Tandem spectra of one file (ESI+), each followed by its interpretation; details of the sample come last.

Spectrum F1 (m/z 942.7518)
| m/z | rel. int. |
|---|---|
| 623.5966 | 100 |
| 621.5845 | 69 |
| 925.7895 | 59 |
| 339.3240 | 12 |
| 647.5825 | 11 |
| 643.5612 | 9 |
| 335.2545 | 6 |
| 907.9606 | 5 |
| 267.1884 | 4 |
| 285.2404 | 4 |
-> Tentative composition C61H100NO6+. Likely class: Glycerolipids. Estimated probability 0.80. tR 26.5 min.
Assigned peaks: 285.2404 C17H33O3+; 339.3240 C22H43O2+; 621.5845 C43H75NO+•; 623.5966 C40H79O4+; 643.5612 C42H75O4+; 647.5825 C41H77NO4+•

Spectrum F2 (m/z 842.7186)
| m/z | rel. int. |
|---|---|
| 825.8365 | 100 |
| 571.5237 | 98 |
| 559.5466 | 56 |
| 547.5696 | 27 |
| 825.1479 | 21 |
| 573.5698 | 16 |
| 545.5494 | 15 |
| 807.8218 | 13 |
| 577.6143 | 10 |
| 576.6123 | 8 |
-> Tentative composition C53H96NO6+. A better scan would help confirm this. Some main peaks are unassigned, so the spectrum may be mixed. tR 26.5 min.

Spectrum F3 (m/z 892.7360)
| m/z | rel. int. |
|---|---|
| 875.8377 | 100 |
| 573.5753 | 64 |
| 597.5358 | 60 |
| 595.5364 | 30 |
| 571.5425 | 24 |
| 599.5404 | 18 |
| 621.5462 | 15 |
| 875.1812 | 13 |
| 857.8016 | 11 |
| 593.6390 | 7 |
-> Tentative composition C57H98NO6+. Some main peaks are unassigned, so the spectrum may be mixed. tR 26.5 min.

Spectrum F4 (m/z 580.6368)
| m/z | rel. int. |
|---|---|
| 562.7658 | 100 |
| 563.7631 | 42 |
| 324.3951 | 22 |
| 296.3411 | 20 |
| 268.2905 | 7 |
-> Reads as inorganic or metal-containing ion. A better scan would help confirm this. Estimated probability 0.78. tR 26.5 min.

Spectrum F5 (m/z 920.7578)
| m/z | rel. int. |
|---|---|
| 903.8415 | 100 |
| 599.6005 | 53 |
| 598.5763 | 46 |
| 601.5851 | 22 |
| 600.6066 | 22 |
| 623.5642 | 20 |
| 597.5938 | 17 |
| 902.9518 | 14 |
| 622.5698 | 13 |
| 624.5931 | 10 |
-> Tentative composition C59H100NO6+. The selected precursor is its M+2 isotope peak. Estimated probability 0.62. tR 26.5 min.

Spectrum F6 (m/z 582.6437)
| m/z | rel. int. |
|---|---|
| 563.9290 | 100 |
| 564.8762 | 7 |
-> Reads as inorganic or metal-containing ion. A better scan would help confirm this. Estimated probability 0.78. tR 26.5 min.

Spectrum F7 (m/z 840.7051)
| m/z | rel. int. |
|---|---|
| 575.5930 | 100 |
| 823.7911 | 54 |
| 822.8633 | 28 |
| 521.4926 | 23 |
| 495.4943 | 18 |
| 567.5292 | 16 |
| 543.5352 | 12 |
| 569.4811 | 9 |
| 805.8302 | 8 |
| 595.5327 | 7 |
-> Tentative composition C53H94NO6+. tR 26.6 min.

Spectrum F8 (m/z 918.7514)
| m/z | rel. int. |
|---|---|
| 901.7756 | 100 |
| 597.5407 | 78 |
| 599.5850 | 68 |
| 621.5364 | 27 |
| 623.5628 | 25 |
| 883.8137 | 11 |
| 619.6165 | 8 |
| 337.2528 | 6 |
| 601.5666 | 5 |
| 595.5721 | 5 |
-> Tentative composition C59H100NO6+. tR 26.6 min.

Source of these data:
Source given for the study: soil microbial community
MS platform: LTQ Orbitrap Velos Pro
Method: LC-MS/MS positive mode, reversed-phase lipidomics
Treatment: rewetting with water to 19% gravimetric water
Material: arid grassland soil
Time: 20 min after wet-up
Title: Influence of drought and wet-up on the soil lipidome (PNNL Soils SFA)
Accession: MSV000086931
